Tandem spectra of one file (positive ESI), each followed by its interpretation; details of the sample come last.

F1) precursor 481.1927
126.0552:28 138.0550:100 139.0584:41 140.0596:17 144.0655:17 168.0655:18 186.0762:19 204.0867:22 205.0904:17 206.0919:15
Ion formula probably C19H31N2O12+. The selected precursor is its M+2 isotope peak. Eluted at 147 s.

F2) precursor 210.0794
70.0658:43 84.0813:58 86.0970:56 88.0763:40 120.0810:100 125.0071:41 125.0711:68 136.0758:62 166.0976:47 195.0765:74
Ion formula probably C7H16NO4S+. This spectrum alone may not be enough to confirm it. Eluted at 147 s.

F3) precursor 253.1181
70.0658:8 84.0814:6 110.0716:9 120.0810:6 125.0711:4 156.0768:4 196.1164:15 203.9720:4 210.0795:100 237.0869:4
Ion formula probably C12H17N2O4+. This spectrum alone may not be enough to confirm it. Much of the strong signal is not assigned to this ion. Eluted at 147 s.

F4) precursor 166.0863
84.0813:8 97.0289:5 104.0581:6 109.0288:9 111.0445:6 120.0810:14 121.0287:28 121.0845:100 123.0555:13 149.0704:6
Ion formula C9H12NO2+; adduct and structure open. Much of the strong signal is not assigned to this ion. Eluted at 148 s.

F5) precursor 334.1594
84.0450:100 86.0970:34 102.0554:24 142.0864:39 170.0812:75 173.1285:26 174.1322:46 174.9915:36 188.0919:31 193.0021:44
Ion formula probably C13H24N3O7+. Eluted at 148 s.
Fragment ions: 84.0450 C4H6NO+; 86.0970 C5H12N+; 102.0554 C4H8NO2+; 142.0864 C7H12NO2+; 170.0812 C8H12NO3+; 173.1285 C8H17N2O2+; 188.0919 C8H14NO4+

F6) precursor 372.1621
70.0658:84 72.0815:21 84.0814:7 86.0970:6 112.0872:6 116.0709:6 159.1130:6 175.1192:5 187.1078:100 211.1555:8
Low-mass fragments fit 159.1130 C7H15N2O2+, 116.0709 C5H10NO2+, 112.0872 C5H10N3+, 86.0970 C5H12N+, 84.0814 C5H10N+. Eluted at 148 s.

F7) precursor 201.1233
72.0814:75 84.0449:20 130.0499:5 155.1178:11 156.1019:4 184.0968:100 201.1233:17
Ion C9H17N2O3+, likely [M+H]+ of C9H16N2O3; structure open. Likely class: Carboxylic acids and derivatives. Eluted at 149 s.
Fragment ions: 72.0814 C4H10N+; 84.0449 C4H6NO+; 130.0499 C5H8NO3+ loss of C4H9N; 155.1178 C8H15N2O+ loss of CH2O2; 184.0968 C9H14NO3+ loss of NH3; 201.1233 C9H17N2O3+ (precursor)
Candidates for C9H16N2O3 [M+H]+, with the chance of each: 2-amino-5-oxo-5-pyrrolidin-1-ylpentanoic acid, NC(CCC(=O)N1CCCC1)C(=O)O (in silico): 0.19; none of these: 0.81

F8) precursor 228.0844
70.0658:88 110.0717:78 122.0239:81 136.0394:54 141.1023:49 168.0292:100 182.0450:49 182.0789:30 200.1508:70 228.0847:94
Ion formula probably C8H15NNaO5+. This ion alone may not settle the call. Eluted at 149 s.

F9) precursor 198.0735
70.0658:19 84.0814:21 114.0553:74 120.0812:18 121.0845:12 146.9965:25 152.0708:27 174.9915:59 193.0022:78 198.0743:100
Ion formula C7H13NNaO4+; adduct and structure open. This ion alone may not settle the call. Eluted at 149 s.

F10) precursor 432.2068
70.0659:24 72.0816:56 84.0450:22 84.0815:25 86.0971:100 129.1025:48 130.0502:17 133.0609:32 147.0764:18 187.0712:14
Low-mass fragments fit 147.0764 C5H11N2O3+, 130.0502 C5H8NO3+, 129.1025 C6H13N2O+, 86.0971 C5H12N+, 84.0450 C4H6NO+. Eluted at 150 s.

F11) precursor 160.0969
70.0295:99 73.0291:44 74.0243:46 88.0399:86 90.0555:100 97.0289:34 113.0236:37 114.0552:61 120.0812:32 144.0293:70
Ion C7H14NO3+, likely [M+H]+ of C7H13NO3; structure open. Eluted at 150 s.
Fragment ions: 70.0295 C3H4NO+ loss of C4H10O2; 73.0291 C3H5O2+ loss of C4H9NO; 74.0243 C2H4NO2+ loss of C5H10O; 88.0399 C3H6NO2+ loss of C4H8O; 90.0555 C3H8NO2+ loss of C4H6O; 97.0289 C5H5O2+ loss of C2H9NO; 114.0552 C5H8NO2+ loss of C2H6O

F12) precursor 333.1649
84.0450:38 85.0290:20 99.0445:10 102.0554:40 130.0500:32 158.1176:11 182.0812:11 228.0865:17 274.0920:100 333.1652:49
Mass differences fit C3H9N to 274.0920. Low-mass fragments fit 158.1176 C8H16NO2+, 130.0500 C5H8NO3+, 102.0554 C4H8NO2+, 99.0445 C5H7O2+, 85.0290 C4H5O2+, 84.0450 C4H6NO+. Eluted at 151 s.

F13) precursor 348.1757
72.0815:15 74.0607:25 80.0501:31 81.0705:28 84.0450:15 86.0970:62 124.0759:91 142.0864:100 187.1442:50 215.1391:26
Ion formula probably C14H26N3O7+. This ion alone may not settle the call. Eluted at 151 s.
Fragment ions: 72.0815 C4H10N+; 74.0607 C3H8NO+; 80.0501 C5H6N+; 81.0705 C6H9+; 84.0450 C4H6NO+; 86.0970 C5H12N+; 124.0759 C7H10NO+; 142.0864 C7H12NO2+; 187.1442 C9H19N2O2+; 215.1391 C10H19N2O3+

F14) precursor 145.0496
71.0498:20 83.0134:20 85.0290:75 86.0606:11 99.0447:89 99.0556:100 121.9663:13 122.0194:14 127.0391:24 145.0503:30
Ion formula C6H9O4+; adduct and structure open. Eluted at 152 s.
Fragment ions: 71.0498 C4H7O+ loss of C2H2O3; 83.0134 C4H3O2+ loss of C2H6O2; 85.0290 C4H5O2+ loss of C2H4O2; 99.0447 C5H7O2+ loss of CH2O2; 127.0391 C6H7O3+ loss of H2O; 145.0503 C6H9O4+ (precursor)

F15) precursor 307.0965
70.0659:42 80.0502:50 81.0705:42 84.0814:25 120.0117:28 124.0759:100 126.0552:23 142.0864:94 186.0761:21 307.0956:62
Low-mass fragments fit 142.0864 C7H12NO2+, 126.0552 C6H8NO2+, 124.0759 C7H10NO+, 84.0814 C5H10N+, 81.0705 C6H9+. Eluted at 152 s.

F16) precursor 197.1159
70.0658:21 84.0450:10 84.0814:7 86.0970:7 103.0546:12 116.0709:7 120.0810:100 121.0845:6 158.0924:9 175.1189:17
Low-mass fragments fit 158.0924 C6H12N3O2+, 120.0810 C8H10N+, 86.0970 C5H12N+. Eluted at 153 s.

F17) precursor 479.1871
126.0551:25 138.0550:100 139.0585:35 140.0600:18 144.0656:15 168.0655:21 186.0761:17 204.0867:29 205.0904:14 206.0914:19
[M+H-H2O]+ of C19H32N2O13; probably (NAG)(NAM)-None, CC(=O)NC1C(OC2C(CO)OC(O)C(NC(C)=O)C2OC(C)C(=O)O)OC(CO)C(O)C1O or a near isomer. Likely class: Organooxygen compounds. Eluted at 154 s.
Fragment ions: 126.0551 C6H8NO2+; 138.0550 C7H8NO2+; 144.0656 C6H10NO3+; 168.0655 C8H10NO3+; 186.0761 C8H12NO4+; 204.0867 C8H14NO5+
Candidates, with the chance of each: (NAG)(NAM)-None, CC(=O)NC1C(OC2C(CO)OC(O)C(NC(C)=O)C2OC(C)C(=O)O)OC(CO)C(O)C1O as [M+H-H2O]+: 0.14; (NAG)(anNAM)-None, CC(=O)NC1C(OC2C3COC(O3)C(NC(C)=O)C2OC(C)C(=O)O)OC(CO)C(O)C1O as [M+H]+: 0.04; none of these: 0.82

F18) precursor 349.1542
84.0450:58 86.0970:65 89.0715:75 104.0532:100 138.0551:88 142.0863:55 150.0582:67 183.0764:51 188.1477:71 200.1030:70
[M+H]+ of C13H24N4O5S; a weak lead is Gln-Ala-Met, CSCCC(NC(=O)C(C)NC(=O)C(N)CCC(N)=O)C(=O)O or something close to it. Eluted at 155 s.
Fragment ions: 84.0450 C4H6NO+; 86.0970 C5H12N+; 89.0715 C3H9N2O+; 104.0532 C4H10NS+; 138.0551 C7H8NO2+; 142.0863 C7H12NO2+; 150.0582 C5H12NO2S+; 183.0764 C8H11N2O3+; 188.1477 C10H22NS+; 200.1030 C8H14N3O3+
Candidates for C13H24N4O5S [M+H]+, with the chance of each: Gln-Ala-Met, CSCCC(NC(=O)C(C)NC(=O)C(N)CCC(N)=O)C(=O)O: 0.39; Ala-Gln-Met, CSCCC(NC(=O)C(CCC(N)=O)NC(=O)C(C)N)C(=O)O: 0.09; none of these: 0.52

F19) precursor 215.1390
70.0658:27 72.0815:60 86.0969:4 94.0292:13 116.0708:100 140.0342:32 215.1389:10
[M+H]+ of C10H18N2O3; probably Valylproline, CC(C)C(N)C(=O)N1CCCC1C(=O)O or a near isomer. Likely class: Carboxylic acids and derivatives. Eluted at 156 s.
Fragment ions: 70.0658 C4H8N+; 72.0815 C4H10N+; 86.0969 C5H12N+; 94.0292 C5H4NO+; 116.0708 C5H10NO2+ loss of C5H9NO; 215.1389 C10H19N2O3+ (precursor)
Candidates for C10H18N2O3 [M+H]+, with the chance of each: Valylproline, CC(C)C(N)C(=O)N1CCCC1C(=O)O: 0.74; none of these: 0.26

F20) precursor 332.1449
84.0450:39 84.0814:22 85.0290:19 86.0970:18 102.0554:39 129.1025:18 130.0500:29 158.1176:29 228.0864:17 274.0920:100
Ion formula probably C13H22N3O7+. Eluted at 156 s.
Fragment ions: 84.0450 C4H6NO+; 84.0814 C5H10N+; 85.0290 C4H5O2+; 86.0970 C5H12N+; 102.0554 C4H8NO2+; 129.1025 C6H13N2O+; 130.0500 C5H8NO3+; 158.1176 C8H16NO2+; 228.0864 C10H14NO5+; 274.0920 C11H16NO7+ loss of C2H6N2

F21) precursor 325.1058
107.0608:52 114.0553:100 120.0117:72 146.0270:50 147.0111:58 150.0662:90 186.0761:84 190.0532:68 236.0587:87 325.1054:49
Low-mass fragments fit 150.0662 C7H8N3O+, 114.0553 C5H8NO2+, 107.0608 C6H7N2+. Eluted at 157 s.

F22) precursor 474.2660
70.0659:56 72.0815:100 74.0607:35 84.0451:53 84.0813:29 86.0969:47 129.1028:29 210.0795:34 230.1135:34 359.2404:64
Low-mass fragments fit 129.1028 C6H13N2O+, 86.0969 C5H12N+, 84.0813 C5H10N+. Eluted at 158 s.

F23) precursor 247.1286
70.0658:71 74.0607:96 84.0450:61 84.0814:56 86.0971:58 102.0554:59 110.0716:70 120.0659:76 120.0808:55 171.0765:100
Ion formula probably C10H19N2O5+. Likely class: Carboxylic acids and derivatives. Eluted at 158 s.
Fragment ions: 70.0658 C4H8N+; 74.0607 C3H8NO+; 84.0450 C4H6NO+; 84.0814 C5H10N+; 86.0971 C5H12N+; 102.0554 C4H8NO2+; 120.0659 C4H10NO3+; 120.0808 C8H10N+; 171.0765 C7H11N2O3+ loss of C3H8O2

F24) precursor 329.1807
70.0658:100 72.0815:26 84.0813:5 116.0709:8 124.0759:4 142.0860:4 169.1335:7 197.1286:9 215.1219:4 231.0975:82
Low-mass fragments fit 169.1335 C9H17N2O+, 116.0709 C5H10NO2+. Eluted at 159 s.

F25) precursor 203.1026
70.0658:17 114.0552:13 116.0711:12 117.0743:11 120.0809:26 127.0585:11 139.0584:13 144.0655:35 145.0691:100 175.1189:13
Ion formula probably C8H15N2O4+. This ion alone may not settle the call. Much of the strong signal is not assigned to this ion. Eluted at 160 s.

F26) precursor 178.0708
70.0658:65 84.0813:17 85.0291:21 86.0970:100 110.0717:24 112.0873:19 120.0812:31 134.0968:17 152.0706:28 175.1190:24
Ion C6H12NO5+, likely [M+H]+ of C6H11NO5; structure open. Eluted at 160 s.
Fragment ions: 70.0658 C4H8N+; 85.0291 C4H5O2+ loss of C2H7NO3

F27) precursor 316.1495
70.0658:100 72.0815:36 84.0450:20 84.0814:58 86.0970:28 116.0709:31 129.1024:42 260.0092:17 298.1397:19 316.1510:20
Mass differences fit H2O to 298.1397. Low-mass fragments fit 129.1024 C6H13N2O+, 116.0709 C5H10NO2+, 86.0970 C5H12N+, 84.0814 C5H10N+, 84.0450 C4H6NO+. Eluted at 164 s.

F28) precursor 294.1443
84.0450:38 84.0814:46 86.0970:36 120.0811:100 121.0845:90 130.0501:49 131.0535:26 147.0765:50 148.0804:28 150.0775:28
[M+H]+ of C14H19N3O4; probably Phe-Gln, NC(=O)CCC(NC(=O)C(N)Cc1ccccc1)C(=O)O or a near isomer. Eluted at 167 s.
Fragment ions: 84.0450 C4H6NO+; 84.0814 C5H10N+; 86.0970 C5H12N+; 120.0811 C8H10N+; 130.0501 C5H8NO3+; 147.0765 C5H11N2O3+

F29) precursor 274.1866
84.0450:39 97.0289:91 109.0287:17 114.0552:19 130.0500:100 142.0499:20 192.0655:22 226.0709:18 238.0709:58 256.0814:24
Unknown. Eluted at 167 s.

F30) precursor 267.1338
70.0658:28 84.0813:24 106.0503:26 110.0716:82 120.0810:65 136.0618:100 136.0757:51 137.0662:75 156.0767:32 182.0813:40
Ion formula probably C13H19N2O4+. Eluted at 167 s.

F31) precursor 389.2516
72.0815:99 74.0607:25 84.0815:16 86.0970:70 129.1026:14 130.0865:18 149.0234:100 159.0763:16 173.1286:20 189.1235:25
Low-mass fragments fit 173.1286 C8H17N2O2+, 159.0763 C6H11N2O3+, 130.0865 C6H12NO2+, 129.1026 C6H13N2O+, 86.0970 C5H12N+. Eluted at 168 s.

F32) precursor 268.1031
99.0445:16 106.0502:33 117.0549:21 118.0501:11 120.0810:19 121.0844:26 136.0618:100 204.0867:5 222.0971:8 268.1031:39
Ion formula probably C10H14N5O4+. Eluted at 168 s.
Fragment ions: 99.0445 C5H7O2+; 106.0502 C3H8NO3+; 117.0549 C5H9O3+; 118.0501 C4H8NO3+; 120.0810 C8H10N+; 136.0618 C5H6N5+; 268.1031 C10H14N5O4+ (precursor)
Candidates for C10H13N5O4 [M+H]+, with the chance of each: Adenosine, Nc1ncnc2c1ncn2C1OC(CO)C(O)C1O: 0.22; none of these: 0.78

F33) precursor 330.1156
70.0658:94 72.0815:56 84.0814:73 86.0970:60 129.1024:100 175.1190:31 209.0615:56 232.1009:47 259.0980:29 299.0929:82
Ion formula C12H21NNaO8+; adduct and structure open. A better scan would help confirm this. Eluted at 169 s.

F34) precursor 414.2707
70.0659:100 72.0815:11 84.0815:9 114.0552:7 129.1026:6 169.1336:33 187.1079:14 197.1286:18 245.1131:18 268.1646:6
Ion C19H36N5O5+, likely [M+H]+ of C19H35N5O5; structure open. Eluted at 170 s.
Fragment ions: 70.0659 C4H8N+; 72.0815 C4H10N+; 84.0815 C5H10N+; 114.0552 C5H8NO2+; 129.1026 C6H13N2O+; 169.1336 C9H17N2O+; 187.1079 C8H15N2O3+; 197.1286 C10H17N2O2+; 245.1131 C10H17N2O5+

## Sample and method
Species: Streptomyces clavuligerus
Sample metadata: strain: ATCC 27064
Study: Streptomyces clavuligerus Lab
Tags: Specialized metabolites
